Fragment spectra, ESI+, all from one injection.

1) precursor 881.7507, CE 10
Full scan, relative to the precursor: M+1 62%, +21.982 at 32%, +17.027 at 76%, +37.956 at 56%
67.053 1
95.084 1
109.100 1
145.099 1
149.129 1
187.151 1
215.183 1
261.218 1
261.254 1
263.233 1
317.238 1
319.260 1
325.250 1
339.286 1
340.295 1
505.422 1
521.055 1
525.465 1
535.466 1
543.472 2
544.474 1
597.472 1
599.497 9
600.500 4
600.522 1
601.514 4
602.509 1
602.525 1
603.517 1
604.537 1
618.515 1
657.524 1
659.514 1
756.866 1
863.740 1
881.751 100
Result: Best ion formula, uncertain: C57H101O6+. Retention 630 s.

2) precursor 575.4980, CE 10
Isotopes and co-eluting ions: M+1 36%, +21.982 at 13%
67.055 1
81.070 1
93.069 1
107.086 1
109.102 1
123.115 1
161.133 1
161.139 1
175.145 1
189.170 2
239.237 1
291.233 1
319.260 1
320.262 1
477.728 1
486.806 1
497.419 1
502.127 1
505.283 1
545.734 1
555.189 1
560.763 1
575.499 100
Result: Best ion formula, uncertain: C37H67O4+. This scan alone may not settle the call. Retention 630 s.

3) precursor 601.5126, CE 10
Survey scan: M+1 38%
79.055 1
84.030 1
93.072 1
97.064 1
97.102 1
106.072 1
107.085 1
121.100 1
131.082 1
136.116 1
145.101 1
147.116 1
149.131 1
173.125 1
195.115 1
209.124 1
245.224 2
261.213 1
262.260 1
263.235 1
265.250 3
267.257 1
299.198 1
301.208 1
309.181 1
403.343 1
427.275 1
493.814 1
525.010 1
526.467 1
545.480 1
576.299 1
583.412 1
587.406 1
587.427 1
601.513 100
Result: No formula scored well. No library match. Retention 626 s.

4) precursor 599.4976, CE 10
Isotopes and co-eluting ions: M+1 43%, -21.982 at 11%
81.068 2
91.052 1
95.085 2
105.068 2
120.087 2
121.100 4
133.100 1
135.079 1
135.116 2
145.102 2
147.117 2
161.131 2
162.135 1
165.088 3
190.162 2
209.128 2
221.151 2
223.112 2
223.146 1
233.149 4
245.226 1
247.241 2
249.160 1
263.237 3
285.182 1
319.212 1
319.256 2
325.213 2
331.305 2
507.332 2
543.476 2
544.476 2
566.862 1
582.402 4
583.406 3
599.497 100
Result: Best ion formula, uncertain: C39H67O4+. Retention 628 s.

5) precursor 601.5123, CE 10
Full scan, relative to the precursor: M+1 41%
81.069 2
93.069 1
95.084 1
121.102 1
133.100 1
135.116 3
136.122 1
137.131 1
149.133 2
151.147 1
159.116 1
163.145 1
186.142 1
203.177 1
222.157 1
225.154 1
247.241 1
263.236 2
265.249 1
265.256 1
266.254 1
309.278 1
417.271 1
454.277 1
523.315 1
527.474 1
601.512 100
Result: No formula scored well. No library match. Retention 631 s.

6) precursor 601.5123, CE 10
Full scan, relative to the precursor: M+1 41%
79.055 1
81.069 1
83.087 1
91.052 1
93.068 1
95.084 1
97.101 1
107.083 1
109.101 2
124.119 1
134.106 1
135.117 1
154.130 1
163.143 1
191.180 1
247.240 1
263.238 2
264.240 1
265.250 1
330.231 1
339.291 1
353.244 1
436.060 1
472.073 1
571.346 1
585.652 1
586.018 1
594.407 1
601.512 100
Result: Best ion formula, uncertain: C39H69O4+. This scan alone may not settle the call. Retention 630 s.

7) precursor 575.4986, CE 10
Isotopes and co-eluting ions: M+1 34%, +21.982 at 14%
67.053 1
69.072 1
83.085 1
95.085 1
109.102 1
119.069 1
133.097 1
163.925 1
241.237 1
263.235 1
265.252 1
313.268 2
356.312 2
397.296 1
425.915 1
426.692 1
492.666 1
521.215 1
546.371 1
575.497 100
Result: Best ion formula, uncertain: C37H67O4+. This scan alone may not settle the call. Retention 625 s.

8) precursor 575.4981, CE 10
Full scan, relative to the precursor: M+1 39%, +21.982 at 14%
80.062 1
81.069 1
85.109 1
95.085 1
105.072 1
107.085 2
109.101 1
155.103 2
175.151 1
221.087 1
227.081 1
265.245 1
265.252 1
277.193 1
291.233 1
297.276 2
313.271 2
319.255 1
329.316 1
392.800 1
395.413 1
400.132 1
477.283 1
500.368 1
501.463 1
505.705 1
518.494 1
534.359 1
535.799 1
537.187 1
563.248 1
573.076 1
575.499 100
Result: Best ion formula, uncertain: C37H67O4+. This scan alone may not settle the call. Retention 627 s.

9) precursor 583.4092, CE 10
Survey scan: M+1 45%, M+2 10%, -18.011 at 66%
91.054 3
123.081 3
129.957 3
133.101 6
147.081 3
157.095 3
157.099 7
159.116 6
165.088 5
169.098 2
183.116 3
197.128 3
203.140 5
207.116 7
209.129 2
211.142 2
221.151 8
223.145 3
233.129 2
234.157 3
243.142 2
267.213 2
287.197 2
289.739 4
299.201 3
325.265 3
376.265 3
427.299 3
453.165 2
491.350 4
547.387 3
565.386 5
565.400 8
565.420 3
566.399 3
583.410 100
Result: Best ion formula, uncertain: C40H55O3+. Retention 629 s.

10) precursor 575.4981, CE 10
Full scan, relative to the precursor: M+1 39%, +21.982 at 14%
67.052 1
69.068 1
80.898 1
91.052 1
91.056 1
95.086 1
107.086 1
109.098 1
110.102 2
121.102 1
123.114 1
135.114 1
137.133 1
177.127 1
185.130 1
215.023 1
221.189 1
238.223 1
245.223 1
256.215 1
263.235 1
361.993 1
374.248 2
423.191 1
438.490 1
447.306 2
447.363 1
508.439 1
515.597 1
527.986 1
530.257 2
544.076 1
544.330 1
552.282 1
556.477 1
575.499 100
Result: Best ion formula, uncertain: C37H67O4+. This scan alone may not settle the call. Retention 626 s.

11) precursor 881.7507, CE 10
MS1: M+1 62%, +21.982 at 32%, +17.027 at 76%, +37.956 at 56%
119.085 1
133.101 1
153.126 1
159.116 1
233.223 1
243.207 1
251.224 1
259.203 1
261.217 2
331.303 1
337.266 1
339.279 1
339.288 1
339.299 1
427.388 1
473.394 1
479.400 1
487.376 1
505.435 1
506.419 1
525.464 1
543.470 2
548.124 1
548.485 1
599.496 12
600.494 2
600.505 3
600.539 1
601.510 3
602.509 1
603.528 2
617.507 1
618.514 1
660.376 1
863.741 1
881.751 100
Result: Best ion formula, uncertain: C57H101O6+. This scan alone may not settle the call. Retention 631 s.

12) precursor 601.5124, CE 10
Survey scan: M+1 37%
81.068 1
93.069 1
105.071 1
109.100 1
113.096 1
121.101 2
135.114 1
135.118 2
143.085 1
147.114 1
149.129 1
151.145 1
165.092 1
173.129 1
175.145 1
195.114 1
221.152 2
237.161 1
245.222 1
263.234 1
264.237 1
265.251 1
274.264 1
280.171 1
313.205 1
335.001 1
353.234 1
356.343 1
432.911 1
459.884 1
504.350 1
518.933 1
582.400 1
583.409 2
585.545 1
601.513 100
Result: No formula scored well. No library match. Retention 629 s.

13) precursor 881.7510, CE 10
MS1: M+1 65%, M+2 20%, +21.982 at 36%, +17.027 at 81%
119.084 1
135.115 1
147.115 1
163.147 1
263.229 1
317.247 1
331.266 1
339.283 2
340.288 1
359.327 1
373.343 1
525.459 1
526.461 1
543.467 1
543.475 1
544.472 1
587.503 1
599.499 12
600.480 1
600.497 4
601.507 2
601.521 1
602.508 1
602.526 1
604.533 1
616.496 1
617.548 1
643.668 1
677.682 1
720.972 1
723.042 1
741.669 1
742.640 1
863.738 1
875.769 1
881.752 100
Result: Ion C57H101O6+, likely [M+H]+ of C57H100O6; structure open. Estimated probability 0.74. Retention 626 s.
Peak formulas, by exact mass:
  m/z 119.084 C9H11+
  m/z 147.115 C11H15+
  m/z 163.147 C12H19+
  m/z 317.247 C21H33O2+
  m/z 373.343 C26H45O+
  m/z 543.475 C36H63O3+
  m/z 587.503 C38H67O4+
  m/z 599.499 C39H67O4+
  m/z 617.548 C40H73O4+
  m/z 677.682 C45H89O3+
  m/z 741.669 C49H89O4+
  m/z 881.752 C57H101O6+ (precursor)

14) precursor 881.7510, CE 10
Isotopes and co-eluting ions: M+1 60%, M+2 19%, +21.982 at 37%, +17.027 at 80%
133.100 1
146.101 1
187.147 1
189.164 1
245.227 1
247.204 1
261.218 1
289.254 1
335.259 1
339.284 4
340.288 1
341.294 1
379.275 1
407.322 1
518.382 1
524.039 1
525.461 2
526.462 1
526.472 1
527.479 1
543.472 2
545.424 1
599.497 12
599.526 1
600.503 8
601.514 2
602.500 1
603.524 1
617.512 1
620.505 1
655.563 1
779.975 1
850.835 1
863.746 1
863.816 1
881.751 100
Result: Best ion formula, uncertain: C57H101O6+. This scan alone may not settle the call. Retention 629 s.

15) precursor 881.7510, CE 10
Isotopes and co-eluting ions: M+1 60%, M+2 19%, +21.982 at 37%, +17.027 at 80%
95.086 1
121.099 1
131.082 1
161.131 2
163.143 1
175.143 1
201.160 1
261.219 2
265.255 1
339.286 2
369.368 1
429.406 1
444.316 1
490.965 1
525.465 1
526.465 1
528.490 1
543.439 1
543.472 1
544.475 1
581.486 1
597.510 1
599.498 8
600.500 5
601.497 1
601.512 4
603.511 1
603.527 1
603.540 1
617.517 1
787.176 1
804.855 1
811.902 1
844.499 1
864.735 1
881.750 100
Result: Ion C57H101O6+, likely [M+H]+ of C57H100O6; structure open. Retention 628 s.

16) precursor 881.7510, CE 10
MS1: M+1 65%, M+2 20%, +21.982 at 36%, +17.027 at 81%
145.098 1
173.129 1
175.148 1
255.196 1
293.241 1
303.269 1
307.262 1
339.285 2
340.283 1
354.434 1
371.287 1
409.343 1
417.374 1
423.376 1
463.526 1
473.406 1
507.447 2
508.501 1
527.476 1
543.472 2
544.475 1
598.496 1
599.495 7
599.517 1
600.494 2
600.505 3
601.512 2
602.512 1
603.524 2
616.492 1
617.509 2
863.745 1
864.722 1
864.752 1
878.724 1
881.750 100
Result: Best ion formula, uncertain: C57H101O6+. This scan alone may not settle the call. Retention 627 s.

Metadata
Instrument: Waters SYNAPT G2-S
